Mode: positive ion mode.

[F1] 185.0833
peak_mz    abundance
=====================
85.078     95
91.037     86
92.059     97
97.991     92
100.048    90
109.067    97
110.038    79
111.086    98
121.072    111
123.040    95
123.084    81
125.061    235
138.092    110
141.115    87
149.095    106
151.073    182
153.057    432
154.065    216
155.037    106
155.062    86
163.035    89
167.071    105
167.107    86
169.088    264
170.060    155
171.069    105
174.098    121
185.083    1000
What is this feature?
Precursor loses CH4O to 153.057. Ion formula probably C9H13O4+. Observed at 119 s.

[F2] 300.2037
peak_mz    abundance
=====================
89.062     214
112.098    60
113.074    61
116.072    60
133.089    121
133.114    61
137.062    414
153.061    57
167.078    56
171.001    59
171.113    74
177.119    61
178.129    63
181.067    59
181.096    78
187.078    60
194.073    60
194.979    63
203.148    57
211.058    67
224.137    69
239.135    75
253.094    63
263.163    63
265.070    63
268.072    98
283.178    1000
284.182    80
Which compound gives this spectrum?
Precursor loses NH3 to 283.178. Likely Hexaethylene glycol, OCCOCCOCCOCCOCCOCCO (C12H26O7, [M+NH4]+). Class: Organooxygen compounds. This scan alone may not settle the call. Estimated probability 0.89. Observed at 123 s.
Chance of each structure for C12H26O7 [M+NH4]+: Hexaethylene glycol, OCCOCCOCCOCCOCCOCCO (89%) | none of these (11%)

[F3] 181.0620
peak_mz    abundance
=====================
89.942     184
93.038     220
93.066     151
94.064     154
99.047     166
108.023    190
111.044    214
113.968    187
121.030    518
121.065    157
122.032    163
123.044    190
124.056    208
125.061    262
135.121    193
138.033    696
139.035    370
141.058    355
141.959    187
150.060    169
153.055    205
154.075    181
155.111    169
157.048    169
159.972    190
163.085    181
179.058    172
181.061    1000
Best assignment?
Ion formula probably C8H9N2O3+. Observed at 121 s.

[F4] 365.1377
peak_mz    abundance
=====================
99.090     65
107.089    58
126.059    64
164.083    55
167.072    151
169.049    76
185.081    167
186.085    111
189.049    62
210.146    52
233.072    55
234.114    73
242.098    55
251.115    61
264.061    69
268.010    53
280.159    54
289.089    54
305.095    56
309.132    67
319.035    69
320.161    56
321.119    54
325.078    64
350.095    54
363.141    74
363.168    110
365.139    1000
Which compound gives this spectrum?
The ion is C20H22NaO5+. Another ion of the same compound would help confirm this. Observed at 118 s.

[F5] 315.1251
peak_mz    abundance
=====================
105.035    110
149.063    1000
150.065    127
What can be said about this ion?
Likely Diethylene glycol dibenzoate, O=C(OCCOCCOC(=O)c1ccccc1)c1ccccc1 or a close isomer (C18H18O5, [M+H]+). Estimated probability 0.88. Observed at 116 s.
Chance of each structure for C18H18O5 [M+H]+: Diethylene glycol dibenzoate, O=C(OCCOCCOC(=O)c1ccccc1)c1ccccc1 (42%) | none of these (58%)

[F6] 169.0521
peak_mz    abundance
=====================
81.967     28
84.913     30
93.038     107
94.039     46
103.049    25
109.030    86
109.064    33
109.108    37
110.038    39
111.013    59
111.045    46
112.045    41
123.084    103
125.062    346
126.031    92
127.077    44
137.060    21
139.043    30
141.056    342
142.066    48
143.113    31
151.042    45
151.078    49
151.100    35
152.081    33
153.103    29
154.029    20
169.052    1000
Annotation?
Precursor loses H2O to 151.042, CO to 141.056, CO2 to 125.062, C2H4O2 to 109.030. The ion is C8H9O4+. This scan alone may not settle the call. Estimated probability 0.94. Observed at 116 s.

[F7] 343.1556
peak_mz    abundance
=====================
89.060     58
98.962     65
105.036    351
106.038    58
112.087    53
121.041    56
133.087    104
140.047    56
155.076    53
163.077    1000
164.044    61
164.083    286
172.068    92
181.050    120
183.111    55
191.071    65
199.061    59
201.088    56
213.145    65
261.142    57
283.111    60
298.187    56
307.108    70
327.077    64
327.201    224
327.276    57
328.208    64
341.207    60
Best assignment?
Likely Di(propylene glycol) dibenzoate, CC(COCC(C)OC(=O)c1ccccc1)OC(=O)c1ccccc1 or a close isomer (C20H22O5, [M+H]+). Estimated probability 0.74. Observed at 120 s.
Chance of each structure for C20H22O5 [M+H]+: Di(propylene glycol) dibenzoate, CC(COCC(C)OC(=O)c1ccccc1)OC(=O)c1ccccc1 (43%) | 2-(2-benzoyloxypropoxy)propyl benzoate, CC(COC(=O)c1ccccc1)OCC(C)OC(=O)c1ccccc1 (6%) | 3-(3-benzoyloxypropoxy)propyl benzoate, O=C(OCCCOCCCOC(=O)c1ccccc1)c1ccccc1 (5%) | none of these (46%)

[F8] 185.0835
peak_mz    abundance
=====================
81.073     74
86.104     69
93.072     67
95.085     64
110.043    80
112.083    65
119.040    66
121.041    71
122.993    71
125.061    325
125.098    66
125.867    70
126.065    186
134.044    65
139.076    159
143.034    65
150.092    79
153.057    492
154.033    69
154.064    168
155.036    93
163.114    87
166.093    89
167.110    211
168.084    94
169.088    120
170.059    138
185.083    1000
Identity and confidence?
Precursor loses CH4O to 153.057, C2H4O2 to 125.061. Tentatively 3,4,5-Trimethoxyphenol, COc1cc(O)cc(OC)c1OC or a related isomer (C9H12O4, [M+H]+). Observed at 118 s.

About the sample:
Species: Homo sapiens
Mass spectrometer: maXis
Preparation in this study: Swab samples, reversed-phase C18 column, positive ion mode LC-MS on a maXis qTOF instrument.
Method: C18 column, positive mode, maXis
Material: swab, nose
Study: Surferbiome Morocco
